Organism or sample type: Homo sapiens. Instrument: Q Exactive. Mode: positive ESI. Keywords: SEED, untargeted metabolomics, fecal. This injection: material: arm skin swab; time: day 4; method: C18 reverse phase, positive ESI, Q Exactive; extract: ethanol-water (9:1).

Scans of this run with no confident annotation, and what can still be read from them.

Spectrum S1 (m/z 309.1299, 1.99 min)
309.130:100[C14H22NaO6+ precursor] 291.156:7 291.120:5[C14H20NaO5+ loss of H2O] 268.159:3 267.156:22 251.125:3[C12H20NaO4+ loss of C2H2O2] 234.087:11[C11H15NaO4+•] 181.050:10[C9H9O4+] 163.112:4[C11H15O+] 125.096:4[C8H13O+] 125.060:4[C7H9O2+] 123.080:4[C8H11O+] 121.101:4[C9H13+] 109.065:5[C7H9O+] 107.085:3[C8H11+] 99.044:10[C5H7O2+] 95.049:5[C6H7O+] 93.070:4[C7H9+] 85.065:3[C5H9O+] 81.070:3[C6H9+] 71.049:4[C4H7O+] 59.050:6[C3H7O+]
Assignment: Ion C14H22NaO6+, likely [M+Na]+ of C14H22O6; structure open. Estimated probability 0.77.

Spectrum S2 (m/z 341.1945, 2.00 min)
341.194:100[C18H29O6+ precursor] 323.186:5[C18H27O5+ loss of H2O] 323.145:6 267.156:11 249.113:4 181.049:3[C9H9O4+] 153.091:3[C9H13O2+] 139.075:3[C8H11O2+] 133.086:2[C6H13O3+] 125.096:3[C8H13O+] 123.080:5[C8H11O+] 123.042:3 111.080:4[C7H11O+] 109.065:4[C7H9O+] 99.044:6[C5H7O2+] 97.028:2[C5H5O2+] 95.049:4[C6H7O+] 89.060:6[C4H9O2+] 87.044:4[C4H7O2+] 86.068:3 85.065:32[C5H9O+] 81.070:4[C6H9+]
Assignment: Tentative composition C18H29O6+. This scan alone may not settle the call. Estimated probability 0.85.

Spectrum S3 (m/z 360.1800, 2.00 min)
307.154:7[C17H23O5+ loss of C3H3N] 189.091:8[C12H13O2+] 181.085:4 181.049:100[C9H9O4+] 167.071:4 163.076:97[C10H11O2+] 155.070:7[C8H11O3+] 151.075:9[C9H11O2+] 149.060:9[C9H9O2+] 137.060:9[C8H9O2+] 127.075:4 125.096:4 125.060:4 123.081:7[C8H11O+] 123.044:4 111.080:8[C7H11O+] 109.065:10[C7H9O+] 105.034:35[C7H5O+] 99.044:12[C5H7O2+] 97.065:7[C6H9O+] 95.049:10[C6H7O+] 59.061:7
Assignment: Ion C20H26NO5+, likely [M+NH4]+ of C20H22O5; structure open. Estimated probability 0.84.
Chance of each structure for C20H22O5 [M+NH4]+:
  Di(propylene glycol) dibenzoate, CC(COCC(C)OC(=O)c1ccccc1)OC(=O)c1ccccc1, p=0.06
  2-(2-benzoyloxypropoxy)propyl benzoate, CC(COC(=O)c1ccccc1)OCC(C)OC(=O)c1ccccc1, p=0.03
  3-(3-benzoyloxypropoxy)propyl benzoate, O=C(OCCCOCCCOC(=O)c1ccccc1)c1ccccc1, p=0.03
  not listed, p=0.88

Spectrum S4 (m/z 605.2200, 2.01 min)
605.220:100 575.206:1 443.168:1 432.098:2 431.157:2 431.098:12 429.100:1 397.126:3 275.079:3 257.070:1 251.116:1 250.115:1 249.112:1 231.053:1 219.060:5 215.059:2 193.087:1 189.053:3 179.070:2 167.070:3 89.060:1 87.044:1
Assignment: Ion formula C28H38NaO13+; adduct and structure open.

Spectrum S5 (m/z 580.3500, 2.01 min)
447.347:2 401.160:3 323.147:2 267.156:10 233.117:3 201.112:2 181.050:6[C9H9O4+] 177.112:5[C8H17O4+] 175.097:4 167.070:10[C9H11O3+] 157.086:4 133.086:24[C6H13O3+] 131.070:11[C6H11O3+] 117.091:4 113.060:21[C6H9O2+] 95.049:4[C6H7O+] 89.060:41[C4H9O2+] 88.048:4 87.044:100[C4H7O2+] 73.065:4[C4H9O+] 73.029:6[C3H5O2+] 59.050:3
Assignment: Tentative composition C24H54NO14+. Likely class: Organooxygen compounds. Estimated probability 0.66.
Chance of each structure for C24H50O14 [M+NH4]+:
  OCCOCCOCCOCCOCCOCCOCCOCCOCCOCCOCCOCCOO, p=0.20
  OCCOCCOCCOCCOCCOCCOOCCOCCOCCOCCOCCOCCO, p=0.04
  not listed, p=0.76

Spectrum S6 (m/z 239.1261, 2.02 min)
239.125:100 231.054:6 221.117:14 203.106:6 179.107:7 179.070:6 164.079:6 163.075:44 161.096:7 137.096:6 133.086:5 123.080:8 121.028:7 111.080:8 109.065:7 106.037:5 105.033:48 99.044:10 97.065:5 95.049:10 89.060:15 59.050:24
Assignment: Precursor loses 2 H2O to 203.106. Formula candidates: C13H19O4+ (score 0.82, explains 89%). Top candidate: [M+H]+ of C13H18O4. Under C13H19O4+: fragment formulas: 221.117 C13H17O3+, 203.106 C13H15O2+, 179.107 C11H15O2+, 179.070 C10H11O3+, 163.075 C10H11O2+, 161.096 C11H13O+, 137.096 C9H13O+, 133.086 C6H13O3+, 123.080 C8H11O+, 121.028 C7H5O2+, 111.080 C7H11O+, 109.065 C7H9O+, 105.033 C7H5O+, 99.044 C5H7O2+, 97.065 C6H9O+, 95.049 C6H7O+, 89.060 C4H9O2+, 59.050 C3H7O+.

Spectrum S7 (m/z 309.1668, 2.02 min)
309.167:100[C15H26NaO5+ precursor] 292.159:2 291.157:8[C15H24NaO4+ loss of H2O] 291.120:2 277.068:4 268.159:2 267.157:7[C13H24NaO4+ loss of C2H2O] 255.121:2[C11H20NaO5+ loss of C4H6] 251.125:3[C12H20NaO4+ loss of C3H6O] 181.049:4 167.069:2[C7H12NaO3+] 163.112:2[C11H15O+] 135.080:2[C9H11O+] 125.096:2[C8H13O+] 125.060:2[C7H9O2+] 123.080:2[C8H11O+] 109.065:2[C7H9O+] 107.085:2[C8H11+] 99.044:4[C5H7O2+] 95.086:2[C7H11+] 95.049:3[C6H7O+] 71.049:2[C4H7O+]
Assignment: Ion C15H26NaO5+, likely [M+Na]+ of C15H26O5; structure open. This scan alone may not settle the call. Estimated probability 0.85.

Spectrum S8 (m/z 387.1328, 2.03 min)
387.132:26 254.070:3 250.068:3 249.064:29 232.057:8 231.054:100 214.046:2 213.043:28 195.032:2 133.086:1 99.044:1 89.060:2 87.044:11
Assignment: By mass alone: 87.044 C4H7O2+. Formula candidates: C15H23N4O6S+ (score 0.12, explains 100%).
